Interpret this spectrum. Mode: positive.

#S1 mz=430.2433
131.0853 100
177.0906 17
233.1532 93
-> Best ion formula, uncertain: C21H36NO8+.
Fragment ions: 233.1532: C15H21O2+ loss of C6H15NO6; 177.0906: C11H13O2+; 131.0853: C10H11+
